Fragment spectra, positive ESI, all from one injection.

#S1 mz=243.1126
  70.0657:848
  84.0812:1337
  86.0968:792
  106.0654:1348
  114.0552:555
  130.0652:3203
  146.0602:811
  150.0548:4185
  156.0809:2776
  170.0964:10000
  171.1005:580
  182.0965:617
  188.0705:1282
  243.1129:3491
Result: Ion formula probably C14H15N2O2+. Observed at 183 s.
Chance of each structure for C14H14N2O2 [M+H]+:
C=CC1NC(C(=O)O)Cc2c1[nH]c1ccccc21 (in silico): 0.13
other: 0.87
Peaks:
243.1129: C14H15N2O2+ precursor
188.0705: C11H10NO2+ (loss of C3H5N)
182.0965: C13H12N+ (loss of CH3NO2)
170.0964: C12H12N+ (loss of C2H3NO2)
156.0809: C11H10N+ (loss of C3H5NO2)
150.0548: C8H8NO2+ (loss of C6H7N)
146.0602: C9H8NO+ (loss of C5H7NO)
130.0652: C9H8N+
114.0552: C5H8NO2+
106.0654: C7H8N+
84.0812: C5H10N+
70.0657: C4H8N+

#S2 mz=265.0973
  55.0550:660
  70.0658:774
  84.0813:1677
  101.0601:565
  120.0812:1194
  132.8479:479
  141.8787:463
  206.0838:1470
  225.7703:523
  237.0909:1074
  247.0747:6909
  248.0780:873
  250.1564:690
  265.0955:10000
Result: Fragments with one fitting formula: 101.0601 C5H9O2+, 84.0813 C5H10N+, 70.0658 C4H8N+. Observed at 190 s.

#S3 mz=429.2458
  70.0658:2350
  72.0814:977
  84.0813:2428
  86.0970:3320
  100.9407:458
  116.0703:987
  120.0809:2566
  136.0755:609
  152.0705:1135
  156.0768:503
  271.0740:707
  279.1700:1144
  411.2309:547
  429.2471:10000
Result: Fragments with one fitting formula: 156.0768 C6H10N3O2+, 152.0705 C8H10NO2+, 136.0755 C8H10NO+, 120.0809 C8H10N+, 116.0703 C5H10NO2+, 86.0970 C5H12N+, 84.0813 C5H10N+, 72.0814 C4H10N+, 70.0658 C4H8N+. Observed at 182 s.

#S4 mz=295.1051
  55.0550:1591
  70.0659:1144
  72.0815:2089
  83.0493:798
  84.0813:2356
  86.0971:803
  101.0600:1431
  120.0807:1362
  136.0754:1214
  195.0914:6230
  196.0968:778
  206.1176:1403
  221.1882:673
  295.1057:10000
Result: C15H16N2NaO3+; most likely C15H16N2O3 as [M+Na]+. No structure assigned. This ion alone may not settle the call. Observed at 183 s.
Peaks:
295.1057: C15H16N2NaO3+ precursor
195.0914: C13H11N2+
136.0754: C8H10NO+
120.0807: C8H10N+
101.0600: C5H9O2+
86.0971: C5H12N+
84.0813: C5H10N+
83.0493: C5H7O+
72.0815: C4H10N+
70.0659: C4H8N+
55.0550: C4H7+

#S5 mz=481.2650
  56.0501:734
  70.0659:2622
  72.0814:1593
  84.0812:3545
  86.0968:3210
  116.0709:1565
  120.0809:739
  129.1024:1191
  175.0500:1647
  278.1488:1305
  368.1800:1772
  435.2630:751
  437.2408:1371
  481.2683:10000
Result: Fragments with one fitting formula: 129.1024 C6H13N2O+, 120.0809 C8H10N+, 116.0709 C5H10NO2+, 86.0968 C5H12N+, 84.0812 C5H10N+, 72.0814 C4H10N+, 56.0501 C3H6N+. Observed at 189 s.

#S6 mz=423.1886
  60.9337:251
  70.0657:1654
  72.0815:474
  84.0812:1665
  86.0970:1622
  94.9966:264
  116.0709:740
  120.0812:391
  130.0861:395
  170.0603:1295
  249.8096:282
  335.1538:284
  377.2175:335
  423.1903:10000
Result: C22H28N2NaO5+; most likely C22H28N2O5 as [M+Na]+. No structure assigned. This ion alone may not settle the call. Observed at 180 s.
Peaks:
423.1903: C22H28N2NaO5+ precursor
170.0603: C11H8NO+
130.0861: C6H12NO2+
120.0812: C8H10N+
116.0709: C5H10NO2+
86.0970: C5H12N+
84.0812: C5H10N+
72.0815: C4H10N+
70.0657: C4H8N+

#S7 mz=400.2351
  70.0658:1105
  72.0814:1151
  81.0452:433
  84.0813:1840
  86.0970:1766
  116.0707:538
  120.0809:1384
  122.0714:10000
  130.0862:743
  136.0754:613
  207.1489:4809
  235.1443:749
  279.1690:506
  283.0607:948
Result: Fragments with one fitting formula: 130.0862 C6H12NO2+, 122.0714 C6H8N3+, 120.0809 C8H10N+, 116.0707 C5H10NO2+, 86.0970 C5H12N+, 84.0813 C5H10N+, 72.0814 C4H10N+, 70.0658 C4H8N+. Observed at 192 s.

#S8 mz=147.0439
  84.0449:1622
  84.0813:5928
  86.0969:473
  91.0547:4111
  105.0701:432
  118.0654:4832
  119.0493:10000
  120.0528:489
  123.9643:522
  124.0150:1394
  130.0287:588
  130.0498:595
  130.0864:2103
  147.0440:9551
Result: Neutral losses: CO to 119.0493. Fragments with one fitting formula: 91.0547 C7H7+, 84.0813 C5H10N+, 84.0449 C4H6NO+. Observed at 181 s.

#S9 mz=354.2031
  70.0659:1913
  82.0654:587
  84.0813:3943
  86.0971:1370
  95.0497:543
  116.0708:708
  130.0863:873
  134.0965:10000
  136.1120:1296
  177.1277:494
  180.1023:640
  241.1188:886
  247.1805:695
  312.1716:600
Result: Fragments with one fitting formula: 136.1120 C9H14N+, 134.0965 C9H12N+, 130.0863 C6H12NO2+, 116.0708 C5H10NO2+, 95.0497 C6H7O+, 86.0971 C5H12N+, 84.0813 C5H10N+, 82.0654 C5H8N+. Observed at 191 s.

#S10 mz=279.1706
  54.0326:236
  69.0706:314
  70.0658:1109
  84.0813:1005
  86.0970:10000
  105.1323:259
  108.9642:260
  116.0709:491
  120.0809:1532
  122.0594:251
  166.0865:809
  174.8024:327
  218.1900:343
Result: [M+H]+ of C15H22N2O3; a weak lead is H-Leu-Phe-OH, CC(C)CC(N)C(=O)NC(Cc1ccccc1)C(=O)O or something close to it. Likely class: Carboxylic acids and derivatives. Observed at 191 s.
Chance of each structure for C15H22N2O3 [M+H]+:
H-Leu-Phe-OH, CC(C)CC(N)C(=O)NC(Cc1ccccc1)C(=O)O: 0.51
H-Ile-Phe, CCC(C)C(N)C(=O)NC(Cc1ccccc1)C(=O)O: 0.06
other: 0.43
Peaks:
166.0865: C9H12NO2+
120.0809: C8H10N+
116.0709: C5H10NO2+
86.0970: C5H12N+
84.0813: C5H10N+
70.0658: C4H8N+

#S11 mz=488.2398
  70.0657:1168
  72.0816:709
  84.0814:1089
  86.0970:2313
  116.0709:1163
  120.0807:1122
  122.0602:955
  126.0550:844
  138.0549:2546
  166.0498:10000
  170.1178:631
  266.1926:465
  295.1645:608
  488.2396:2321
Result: Fragments with one fitting formula: 170.1178 C9H16NO2+, 138.0549 C7H8NO2+, 126.0550 C6H8NO2+, 122.0602 C7H8NO+, 120.0807 C8H10N+, 116.0709 C5H10NO2+, 86.0970 C5H12N+, 84.0814 C5H10N+, 70.0657 C4H8N+. Observed at 190 s.

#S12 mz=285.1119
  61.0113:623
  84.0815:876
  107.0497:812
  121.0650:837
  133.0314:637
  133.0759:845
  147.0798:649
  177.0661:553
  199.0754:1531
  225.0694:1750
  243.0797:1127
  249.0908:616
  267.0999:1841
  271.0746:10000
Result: Ion formula C17H17O4+; adduct and structure open. This scan alone may not settle the call. Much of the strong signal is not assigned to this ion. Observed at 188 s.

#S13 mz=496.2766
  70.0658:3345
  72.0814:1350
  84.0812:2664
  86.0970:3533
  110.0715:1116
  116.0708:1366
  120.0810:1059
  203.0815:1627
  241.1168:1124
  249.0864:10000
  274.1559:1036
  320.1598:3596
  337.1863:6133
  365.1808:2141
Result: Fragments with one fitting formula: 120.0810 C8H10N+, 116.0708 C5H10NO2+, 110.0715 C5H8N3+, 86.0970 C5H12N+, 84.0812 C5H10N+, 72.0814 C4H10N+, 70.0658 C4H8N+. Observed at 187 s.

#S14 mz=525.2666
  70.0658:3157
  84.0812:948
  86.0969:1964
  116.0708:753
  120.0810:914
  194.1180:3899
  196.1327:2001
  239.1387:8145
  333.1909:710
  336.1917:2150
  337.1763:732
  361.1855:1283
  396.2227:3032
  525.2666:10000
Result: Fragments with one fitting formula: 120.0810 C8H10N+, 116.0708 C5H10NO2+, 86.0969 C5H12N+, 84.0812 C5H10N+, 70.0658 C4H8N+. Observed at 189 s.

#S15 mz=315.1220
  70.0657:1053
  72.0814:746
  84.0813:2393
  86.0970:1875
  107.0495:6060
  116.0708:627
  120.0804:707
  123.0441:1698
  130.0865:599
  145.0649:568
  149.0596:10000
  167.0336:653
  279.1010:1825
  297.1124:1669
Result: Neutral losses: H2O to 297.1124, 2 H2O to 279.1010. Fragments with one fitting formula: 130.0865 C6H12NO2+, 123.0441 C7H7O2+, 120.0804 C8H10N+, 116.0708 C5H10NO2+, 107.0495 C7H7O+, 86.0970 C5H12N+, 84.0813 C5H10N+, 72.0814 C4H10N+, 70.0657 C4H8N+. Observed at 181 s.

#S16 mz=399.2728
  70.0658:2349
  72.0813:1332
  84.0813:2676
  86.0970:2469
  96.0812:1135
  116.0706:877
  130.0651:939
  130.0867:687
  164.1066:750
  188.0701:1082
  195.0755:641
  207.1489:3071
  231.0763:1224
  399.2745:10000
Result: Fragments with one fitting formula: 130.0867 C6H12NO2+, 130.0651 C9H8N+, 116.0706 C5H10NO2+, 96.0812 C6H10N+, 86.0970 C5H12N+, 84.0813 C5H10N+, 72.0813 C4H10N+, 70.0658 C4H8N+. Observed at 184 s.

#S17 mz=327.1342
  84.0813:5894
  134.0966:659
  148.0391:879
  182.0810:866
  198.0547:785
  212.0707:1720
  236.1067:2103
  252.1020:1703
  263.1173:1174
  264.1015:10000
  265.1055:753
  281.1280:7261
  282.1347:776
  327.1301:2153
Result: C18H19N2O4+; most likely C18H18N2O4 as [M+H]+. No structure assigned. Observed at 189 s.
Chance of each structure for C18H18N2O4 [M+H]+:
NC(CCCCN1C(=O)c2cccc3cccc(c23)C1=O)C(=O)O (in silico): 0.18
other: 0.82
Peaks:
281.1280: C17H17N2O2+ (loss of CH2O2)
264.1015: C17H14NO2+ (loss of CH5NO2)
252.1020: C16H14NO2+ (loss of C2H5NO2)
236.1067: C16H14NO+ (loss of C2H5NO3)
212.0707: C13H10NO2+
198.0547: C12H8NO2+
182.0810: C9H12NO3+
148.0391: C8H6NO2+
134.0966: C9H12N+
84.0813: C5H10N+

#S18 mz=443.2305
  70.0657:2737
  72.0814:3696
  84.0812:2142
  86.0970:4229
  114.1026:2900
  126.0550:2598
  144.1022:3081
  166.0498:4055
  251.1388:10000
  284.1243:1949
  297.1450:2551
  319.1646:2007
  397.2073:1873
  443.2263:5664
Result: Candidate ion formulas, none certain: C20H35N4O5S+, score 0.10. Fragments with one fitting formula: 144.1022 C7H14NO2+, 126.0550 C6H8NO2+, 114.1026 C5H12N3+, 86.0970 C5H12N+, 84.0812 C5H10N+, 72.0814 C4H10N+, 70.0657 C4H8N+. Observed at 187 s.

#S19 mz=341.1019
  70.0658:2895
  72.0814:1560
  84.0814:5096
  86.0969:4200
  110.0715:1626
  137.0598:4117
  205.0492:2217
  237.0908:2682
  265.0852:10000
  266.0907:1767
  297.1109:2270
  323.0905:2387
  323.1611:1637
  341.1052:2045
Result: Candidate ion formulas, none certain: C12H17N6O4S+, score 0.14. Fragments with one fitting formula: 110.0715 C5H8N3+, 86.0969 C5H12N+, 84.0814 C5H10N+, 72.0814 C4H10N+, 70.0658 C4H8N+. Observed at 186 s.

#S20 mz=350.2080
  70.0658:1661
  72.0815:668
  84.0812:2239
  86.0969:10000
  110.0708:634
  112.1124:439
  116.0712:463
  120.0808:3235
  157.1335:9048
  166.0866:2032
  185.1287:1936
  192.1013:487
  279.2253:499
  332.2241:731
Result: C18H28N3O4+; most likely C18H27N3O4 as [M+H]+. No structure assigned. Likely class: Polypeptides. Observed at 182 s.
Chance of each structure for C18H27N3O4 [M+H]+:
Ala-Ile-Phe, CCC(C)C(NC(=O)C(C)N)C(=O)NC(Cc1ccccc1)C(=O)O: 0.08
Leu-Ala-Phe, CC(C)CC(N)C(=O)NC(C)C(=O)NC(Cc1ccccc1)C(=O)O: 0.05
other: 0.87
Peaks:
192.1013: C11H14NO2+
185.1287: C9H17N2O2+
166.0866: C9H12NO2+
157.1335: C8H17N2O+
120.0808: C8H10N+
116.0712: C5H10NO2+
112.1124: C7H14N+
110.0708: C5H8N3+
86.0969: C5H12N+
84.0812: C5H10N+
72.0815: C4H10N+
70.0658: C4H8N+

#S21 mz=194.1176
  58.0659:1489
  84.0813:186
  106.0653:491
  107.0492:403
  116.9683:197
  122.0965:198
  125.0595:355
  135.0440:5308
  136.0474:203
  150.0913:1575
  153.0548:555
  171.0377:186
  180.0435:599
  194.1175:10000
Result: [M]+ of C11H16NO2; best candidate, uncertain: (4-carboxyphenyl)methyl-trimethylazanium, C[N+](C)(C)Cc1ccc(C(=O)O)cc1. Observed at 189 s.
Chance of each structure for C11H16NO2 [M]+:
(4-carboxyphenyl)methyl-trimethylazanium, C[N+](C)(C)Cc1ccc(C(=O)O)cc1: 0.53
(3-carboxyphenyl)methyl-trimethylazanium, C[N+](C)(C)Cc1cccc(C(=O)O)c1: 0.06
other: 0.41
Peaks:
194.1175: C11H16NO2+ precursor
150.0913: C9H12NO+ (loss of C2H4O)
135.0440: C8H7O2+ (loss of C3H9N)
125.0595: C7H9O2+ (loss of C4H7N)
107.0492: C7H7O+ (loss of C4H9NO)
106.0653: C7H8N+ (loss of C4H8O2)
58.0659: C3H8N+

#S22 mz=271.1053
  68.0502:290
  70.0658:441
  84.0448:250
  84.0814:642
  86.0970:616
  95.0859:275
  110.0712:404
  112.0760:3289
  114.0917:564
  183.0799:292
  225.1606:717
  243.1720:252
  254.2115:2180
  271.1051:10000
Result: C13H16N2NaO3+; most likely C13H16N2O3 as [M+Na]+. No structure assigned. This ion alone may not settle the call. Observed at 194 s.
Peaks:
271.1051: C13H16N2NaO3+ precursor
183.0799: C13H11O+ (loss of H5N2NaO2)
114.0917: C6H12NO+
112.0760: C6H10NO+
95.0859: C7H11+
86.0970: C5H12N+
84.0814: C5H10N+
84.0448: C4H6NO+
70.0658: C4H8N+
68.0502: C4H6N+

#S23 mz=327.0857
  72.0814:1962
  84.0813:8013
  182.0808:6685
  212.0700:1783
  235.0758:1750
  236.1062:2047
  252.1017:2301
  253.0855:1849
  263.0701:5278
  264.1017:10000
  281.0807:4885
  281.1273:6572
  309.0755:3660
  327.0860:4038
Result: Likely metal adduct ion. Observed at 187 s.

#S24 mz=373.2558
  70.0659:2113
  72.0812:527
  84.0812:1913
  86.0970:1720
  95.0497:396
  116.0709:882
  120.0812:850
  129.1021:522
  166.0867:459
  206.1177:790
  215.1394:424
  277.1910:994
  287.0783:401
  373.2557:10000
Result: Fragments with one fitting formula: 166.0867 C9H12NO2+, 129.1021 C6H13N2O+, 120.0812 C8H10N+, 116.0709 C5H10NO2+, 95.0497 C6H7O+, 86.0970 C5H12N+, 84.0812 C5H10N+, 72.0812 C4H10N+. Observed at 181 s.

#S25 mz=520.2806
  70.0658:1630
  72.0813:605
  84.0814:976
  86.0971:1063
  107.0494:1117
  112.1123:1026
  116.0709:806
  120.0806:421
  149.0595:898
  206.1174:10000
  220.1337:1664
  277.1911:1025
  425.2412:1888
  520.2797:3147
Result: C22H42N5O7S+; most likely C22H41N5O7S as [M+H]+. No structure assigned. This scan alone may not settle the call. Observed at 183 s.
Peaks:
520.2797: C22H42N5O7S+ precursor
425.2412: C20H33N4O6+ (loss of C2H9NOS)
277.1911: C16H25N2O2+
220.1337: C13H18NO2+
206.1174: C12H16NO2+
149.0595: C9H9O2+
120.0806: C8H10N+
116.0709: C5H10NO2+
112.1123: C7H14N+
107.0494: C7H7O+
86.0971: C5H12N+
84.0814: C5H10N+
72.0813: C4H10N+
70.0658: C4H8N+

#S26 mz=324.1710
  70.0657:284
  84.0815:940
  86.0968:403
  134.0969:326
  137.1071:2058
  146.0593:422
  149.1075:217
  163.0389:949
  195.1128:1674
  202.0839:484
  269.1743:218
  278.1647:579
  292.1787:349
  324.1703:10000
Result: C19H22N3O2+; most likely C19H21N3O2 as [M+H]+. No structure assigned. This scan alone may not settle the call. Observed at 189 s.
Peaks:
324.1703: C19H22N3O2+ precursor
278.1647: C18H20N3+ (loss of CH2O2)
195.1128: C10H15N2O2+
163.0389: C7H5N3O2+•
149.1075: C9H13N2+
146.0593: C9H8NO+
137.1071: C8H13N2+
134.0969: C9H12N+
86.0968: C5H12N+
84.0815: C5H10N+
70.0657: C4H8N+

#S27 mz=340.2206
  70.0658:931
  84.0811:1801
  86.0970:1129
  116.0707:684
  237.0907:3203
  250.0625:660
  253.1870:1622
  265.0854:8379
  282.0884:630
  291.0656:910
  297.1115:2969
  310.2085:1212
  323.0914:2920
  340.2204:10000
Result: Ion formula C15H31N3NaO4+; adduct and structure open. This ion alone may not settle the call. Much of the strong signal is not assigned to this ion. Observed at 184 s.

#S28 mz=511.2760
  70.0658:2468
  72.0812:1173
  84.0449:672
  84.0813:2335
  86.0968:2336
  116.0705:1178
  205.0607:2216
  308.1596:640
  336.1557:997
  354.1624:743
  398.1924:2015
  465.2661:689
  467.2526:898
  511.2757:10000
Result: Ion formula probably C24H39N4O8+. This ion alone may not settle the call. Observed at 185 s.
Peaks:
511.2757: C24H39N4O8+ precursor
398.1924: C18H28N3O7+
336.1557: C16H22N3O5+
205.0607: C10H9N2O3+
116.0705: C5H10NO2+
86.0968: C5H12N+
84.0813: C5H10N+
84.0449: C4H6NO+
72.0812: C4H10N+
70.0658: C4H8N+

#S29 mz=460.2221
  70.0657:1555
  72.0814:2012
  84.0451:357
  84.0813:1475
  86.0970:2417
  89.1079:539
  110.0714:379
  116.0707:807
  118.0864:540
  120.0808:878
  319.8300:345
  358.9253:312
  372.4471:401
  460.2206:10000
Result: Ion formula probably C25H31N3NaO4+. This scan alone may not settle the call. Observed at 180 s.
Chance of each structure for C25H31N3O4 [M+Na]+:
Dicoumaroyl Spermidine, O=C(C=Cc1ccc(O)cc1)NCCCCNCCCNC(=O)C=Cc1ccc(O)cc1: 0.09
O=C1CC(c2ccc(O)cc2)NCCCN(C(=O)C=Cc2ccc(O)cc2)CCCCN1: 0.08
Lunarine, O=C1CCC23C=CC(=O)NCCCCNCCCNC(=O)C=Cc4ccc(c2c4)OC3C1: 0.05
other: 0.78
Peaks:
460.2206: C25H31N3NaO4+ precursor
120.0808: C8H10N+
118.0864: C5H12NO2+
116.0707: C5H10NO2+
110.0714: C5H8N3+
89.1079: C4H13N2+
86.0970: C5H12N+
84.0813: C5H10N+
84.0451: C4H6NO+
72.0814: C4H10N+
70.0657: C4H8N+

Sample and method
Sample origin: Rattus norvegicus
MS platform: Q Exactive
Extract: methanol-water methanol-water (1:1)
Material: feces
Strain: Sprague Dawley
Latitude and longitude as deposited: 42.06 N, 87.67 W
Method: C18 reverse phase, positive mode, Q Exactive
Treatment: control diet
Time: time point 1
Dataset: ONR Primary - Stool and Plasma
